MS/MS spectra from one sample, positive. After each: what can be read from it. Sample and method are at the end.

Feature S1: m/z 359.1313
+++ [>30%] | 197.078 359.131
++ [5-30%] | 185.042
Likely formula C14H24O9 ([M+Na]+, ion C14H24NaO9+). Confidence 0.75.
Peak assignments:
359.131 C14H24NaO9+ precursor
197.078 C8H14NaO4+ (loss of C6H10O5)
185.042 C6H10NaO5+ (loss of C8H14O4)
Structure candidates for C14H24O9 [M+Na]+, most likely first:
CCC(C)C(CC(=O)OC1OC(CO)C(O)C(O)C1O)C(=O)O 22%
COC(=O)CCCCCC(=O)OC1OC(CO)C(O)C(O)C1O (in silico) 3%
CCCCOC(=O)CCC(=O)OC1OC(CO)C(O)C(O)C1O (in silico) 3%
something else 72%

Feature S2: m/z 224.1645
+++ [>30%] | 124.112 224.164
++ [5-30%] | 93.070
[M+H]+ of C13H21NO2; best candidate, uncertain: Tropigline, CC=C(C)C(=O)OC1CC2CCC(C1)N2C. Class: Tropane alkaloids. Confidence 0.58.
Peak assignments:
224.164 C13H22NO2+ precursor
124.112 C8H14N+ (loss of C5H8O2)
93.070 C7H9+ (loss of C6H13NO2)
Structure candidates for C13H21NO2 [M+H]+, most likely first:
Tropigline, CC=C(C)C(=O)OC1CC2CCC(C1)N2C 58%
CC=C(C)C(=O)OC12CCCC(CC1)N2C 5%
something else 37%

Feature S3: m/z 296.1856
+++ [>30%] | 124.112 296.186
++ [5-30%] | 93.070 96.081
Likely formula C16H25NO4 ([M+H]+, ion C16H26NO4+). Confidence 0.90.
Peak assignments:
296.186 C16H26NO4+ precursor
124.112 C8H14N+ (loss of C8H12O4)
96.081 C6H10N+
93.070 C7H9+

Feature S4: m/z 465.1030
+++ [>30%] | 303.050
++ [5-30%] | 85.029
Ion formula C21H21O12+; adduct and structure open.

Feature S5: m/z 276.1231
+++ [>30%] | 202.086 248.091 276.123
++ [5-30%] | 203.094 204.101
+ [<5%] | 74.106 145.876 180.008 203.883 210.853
Likely formula C15H17NO4 ([M+H]+, ion C15H18NO4+).

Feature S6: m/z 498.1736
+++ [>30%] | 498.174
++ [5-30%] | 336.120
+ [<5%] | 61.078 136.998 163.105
Ion formula probably C24H29NNaO9+.

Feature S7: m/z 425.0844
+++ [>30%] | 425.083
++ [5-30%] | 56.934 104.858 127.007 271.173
Ion formula C17H22KO10+; adduct and structure open. Another ion of the same compound would help confirm this.

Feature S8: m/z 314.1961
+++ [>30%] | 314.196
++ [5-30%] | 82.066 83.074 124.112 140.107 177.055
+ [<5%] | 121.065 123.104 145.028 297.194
Likely formula C16H27NO5 ([M+H]+, ion C16H28NO5+). Confidence 0.76.
Peak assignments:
314.196 C16H28NO5+ precursor
297.194 C16H27NO4+•
145.028 C9H5O2+ (loss of C7H23NO3)
140.107 C8H14NO+ (loss of C8H14O4)
124.112 C8H14N+ (loss of C8H14O5)
121.065 C8H9O+ (loss of C8H19NO4)
82.066 C5H8N+
Structure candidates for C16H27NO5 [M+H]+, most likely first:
COC(C)C(O)(C(=O)OCC1=CCN2CCCC12)C(C)(C)O 18%
something else 82%
